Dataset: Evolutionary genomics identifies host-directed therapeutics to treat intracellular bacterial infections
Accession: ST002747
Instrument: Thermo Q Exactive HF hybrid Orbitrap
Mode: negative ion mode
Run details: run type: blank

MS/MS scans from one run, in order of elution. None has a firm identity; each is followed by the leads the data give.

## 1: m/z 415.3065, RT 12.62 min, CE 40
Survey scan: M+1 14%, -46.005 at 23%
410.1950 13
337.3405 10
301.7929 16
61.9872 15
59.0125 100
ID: Best ion formula, uncertain: C23H43O6-. This scan alone may not settle the call.

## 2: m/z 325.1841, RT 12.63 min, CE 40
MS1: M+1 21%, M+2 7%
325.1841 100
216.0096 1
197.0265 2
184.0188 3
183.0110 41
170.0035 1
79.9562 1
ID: Composition C18H29O3S-; not identified further. This scan alone may not settle the call.

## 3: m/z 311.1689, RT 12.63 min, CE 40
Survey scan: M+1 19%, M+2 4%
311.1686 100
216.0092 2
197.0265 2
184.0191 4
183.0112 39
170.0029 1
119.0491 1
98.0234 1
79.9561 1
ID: Tentatively C11-LAS, CCCCCCC(CCCC)c1ccc(S(=O)(=O)O)cc1 or a related isomer (C17H28O3S, [M-H]-). This scan alone may not settle the call. (p = 0.67).
Assigned peaks: 311.1686 = C17H27O3S- precursor; 183.0112 = C8H7O3S- loss of C9H20
Structure candidates for C17H28O3S [M-H]-, most likely first: C11-LAS, CCCCCCC(CCCC)c1ccc(S(=O)(=O)O)cc1, p=0.17; 4-undecan-3-ylbenzenesulfonic acid, CCCCCCCCC(CC)c1ccc(S(=O)(=O)O)cc1, p=0.09; 4-undecylbenzenesulfonic acid, CCCCCCCCCCCc1ccc(S(=O)(=O)O)cc1, p=0.04; something else, p=0.70

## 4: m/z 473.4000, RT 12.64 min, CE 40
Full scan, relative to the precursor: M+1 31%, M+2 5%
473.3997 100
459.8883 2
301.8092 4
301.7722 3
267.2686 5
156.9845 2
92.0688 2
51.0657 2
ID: Composition C31H53O3-; not identified further.

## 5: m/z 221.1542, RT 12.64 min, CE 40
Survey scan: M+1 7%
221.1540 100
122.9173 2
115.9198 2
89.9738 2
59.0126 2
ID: Best ion formula, uncertain: C14H21O2-. This scan alone may not settle the call.

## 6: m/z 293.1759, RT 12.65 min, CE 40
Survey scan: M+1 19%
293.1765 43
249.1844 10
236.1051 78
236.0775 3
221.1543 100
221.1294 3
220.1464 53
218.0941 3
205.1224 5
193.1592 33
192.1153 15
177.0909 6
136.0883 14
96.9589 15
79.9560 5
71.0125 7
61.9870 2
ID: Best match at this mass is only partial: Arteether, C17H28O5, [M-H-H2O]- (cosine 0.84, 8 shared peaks). Candidate ion formulas, none certain: C17H25O4-, score 0.89. Under C17H25O4-: assigned ions: 221.1543 C14H21O2-, 193.1592 C13H21O-.

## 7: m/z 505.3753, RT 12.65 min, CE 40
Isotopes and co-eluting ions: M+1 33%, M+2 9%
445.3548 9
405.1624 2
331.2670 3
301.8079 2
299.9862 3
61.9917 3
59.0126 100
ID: Candidate ion formulas, none certain: C28H49N4O4-, score 0.26.

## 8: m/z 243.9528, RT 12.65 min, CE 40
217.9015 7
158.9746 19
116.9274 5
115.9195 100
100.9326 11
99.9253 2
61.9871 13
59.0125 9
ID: Reads as inorganic or metal-containing ion. (p = 0.80)

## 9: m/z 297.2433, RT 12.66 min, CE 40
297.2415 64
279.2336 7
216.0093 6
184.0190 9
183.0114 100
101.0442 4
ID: A weak lead: FA 18:1;O, C18H34O3, [M-H]-. The spectrum may be mixed.

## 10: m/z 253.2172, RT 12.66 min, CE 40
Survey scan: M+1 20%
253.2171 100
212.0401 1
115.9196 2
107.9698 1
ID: Best ion formula, uncertain: C16H29O2-.

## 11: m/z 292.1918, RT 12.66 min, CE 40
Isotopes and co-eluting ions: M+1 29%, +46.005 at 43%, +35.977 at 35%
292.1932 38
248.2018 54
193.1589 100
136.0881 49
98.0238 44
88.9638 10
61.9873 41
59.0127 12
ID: Losses from the precursor: CO2 to 248.2018.

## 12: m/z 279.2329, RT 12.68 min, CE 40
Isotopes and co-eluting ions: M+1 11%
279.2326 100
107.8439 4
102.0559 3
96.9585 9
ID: Best ion formula, uncertain: C18H31O2-. This scan alone may not settle the call.

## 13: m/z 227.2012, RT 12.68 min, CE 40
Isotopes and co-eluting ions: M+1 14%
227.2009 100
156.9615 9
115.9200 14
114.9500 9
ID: Best ion formula, uncertain: C14H27O2-. This scan alone may not settle the call.

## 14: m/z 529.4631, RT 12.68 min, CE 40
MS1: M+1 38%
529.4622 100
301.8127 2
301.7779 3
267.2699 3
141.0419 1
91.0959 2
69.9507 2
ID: Best ion formula, uncertain: C35H61O3-.

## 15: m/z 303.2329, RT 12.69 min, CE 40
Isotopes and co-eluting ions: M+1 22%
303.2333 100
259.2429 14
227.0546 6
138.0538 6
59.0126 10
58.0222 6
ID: Likely formula C20H32O2 ([M-H]-, ion C20H31O2-).

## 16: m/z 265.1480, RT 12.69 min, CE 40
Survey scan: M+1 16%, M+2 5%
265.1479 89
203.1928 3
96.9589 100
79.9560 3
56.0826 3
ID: Composition C12H25O4S-; not identified further. This scan alone may not settle the call.

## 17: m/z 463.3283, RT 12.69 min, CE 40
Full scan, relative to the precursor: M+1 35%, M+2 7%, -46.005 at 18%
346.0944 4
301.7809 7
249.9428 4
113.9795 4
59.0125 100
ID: Best ion formula, uncertain: C24H47O8-. This scan alone may not settle the call.

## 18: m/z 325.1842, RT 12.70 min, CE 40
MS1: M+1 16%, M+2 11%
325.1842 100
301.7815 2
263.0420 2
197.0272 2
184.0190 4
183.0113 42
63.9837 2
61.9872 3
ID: Likely formula C18H30O3S ([M-H]-, ion C18H29O3S-). Class: Benzene and substituted derivatives. This scan alone may not settle the call. (p = 0.93).
Assigned peaks: 325.1842 = C18H29O3S- precursor; 197.0272 = C9H9O3S- loss of C9H20; 184.0190 = C8H8O3S-•; 183.0113 = C8H7O3S- loss of C10H22
Structure candidates for C18H30O3S [M-H]-, most likely first: 4-dodecan-3-ylbenzenesulfonic acid, CCCCCCCCCC(CC)c1ccc(S(=O)(=O)O)cc1, p=0.16; 4-dodecan-6-ylbenzenesulfonic acid, CCCCCCC(CCCCC)c1ccc(S(=O)(=O)O)cc1, p=0.11; 4-dodecan-2-ylbenzenesulfonic acid, CCCCCCCCCCC(C)c1ccc(S(=O)(=O)O)cc1, p=0.06; Dodecylbenzenesulfonic acid, CCCCCCCCCCCCc1ccc(S(=O)(=O)O)cc1, p=0.05; something else, p=0.62

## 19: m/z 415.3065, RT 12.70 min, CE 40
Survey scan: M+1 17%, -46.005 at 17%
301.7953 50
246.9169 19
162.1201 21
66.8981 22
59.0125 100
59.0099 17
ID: Best ion formula, uncertain: C23H43O6-. This scan alone may not settle the call. Some main peaks are unassigned, so the spectrum may be mixed.

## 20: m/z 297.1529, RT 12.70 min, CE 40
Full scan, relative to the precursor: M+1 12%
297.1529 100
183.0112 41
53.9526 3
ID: Likely formula C16H26O3S ([M-H]-, ion C16H25O3S-). This scan alone may not settle the call. (p = 0.93).
Assigned peaks: 297.1529 = C16H25O3S- precursor; 183.0112 = C8H7O3S- loss of C8H18
Structure candidates for C16H26O3S [M-H]-, most likely first: 4-decan-3-ylbenzenesulfonic acid, CCCCCCCC(CC)c1ccc(S(=O)(=O)O)cc1, p=0.17; 4-decan-2-ylbenzenesulfonic acid, CCCCCCCCC(C)c1ccc(S(=O)(=O)O)cc1, p=0.06; 4-decylbenzenesulfonic acid, CCCCCCCCCCc1ccc(S(=O)(=O)O)cc1, p=0.04; 4-decan-5-ylbenzenesulfonic acid, CCCCCC(CCCC)c1ccc(S(=O)(=O)O)cc1, p=0.04; C10-LAS, CCCCCCC(CCC)c1ccc(S(=O)(=O)O)cc1, p=0.03; something else, p=0.66

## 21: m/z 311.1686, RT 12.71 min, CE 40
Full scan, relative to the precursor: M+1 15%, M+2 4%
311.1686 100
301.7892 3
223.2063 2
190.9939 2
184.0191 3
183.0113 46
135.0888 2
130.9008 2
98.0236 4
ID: Tentatively C11-LAS, CCCCCCC(CCCC)c1ccc(S(=O)(=O)O)cc1 or a related isomer (C17H28O3S, [M-H]-). This scan alone may not settle the call. (p = 0.67).
Assigned peaks: 311.1686 = C17H27O3S- precursor; 223.2063 = C15H27O- loss of C2O2S; 183.0113 = C8H7O3S- loss of C9H20
Structure candidates for C17H28O3S [M-H]-, most likely first: C11-LAS, CCCCCCC(CCCC)c1ccc(S(=O)(=O)O)cc1, p=0.17; 4-undecan-3-ylbenzenesulfonic acid, CCCCCCCCC(CC)c1ccc(S(=O)(=O)O)cc1, p=0.09; 4-undecylbenzenesulfonic acid, CCCCCCCCCCCc1ccc(S(=O)(=O)O)cc1, p=0.04; something else, p=0.70

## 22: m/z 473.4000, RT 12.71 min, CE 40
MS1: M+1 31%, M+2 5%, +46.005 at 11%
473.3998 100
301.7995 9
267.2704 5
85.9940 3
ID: Best ion formula, uncertain: C31H53O3-.

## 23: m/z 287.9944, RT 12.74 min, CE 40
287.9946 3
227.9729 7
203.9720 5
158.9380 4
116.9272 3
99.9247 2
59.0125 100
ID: Candidate ion formulas, none certain: C10H8Cl2N3O3-, score 0.15.

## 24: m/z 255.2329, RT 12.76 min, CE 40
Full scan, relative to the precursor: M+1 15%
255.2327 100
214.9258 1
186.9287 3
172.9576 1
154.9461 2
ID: Best ion formula, uncertain: C16H31O2-.

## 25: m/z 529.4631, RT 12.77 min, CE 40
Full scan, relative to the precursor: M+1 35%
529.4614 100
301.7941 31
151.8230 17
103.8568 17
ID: Best ion formula, uncertain: C35H61O3-. This scan alone may not settle the call.
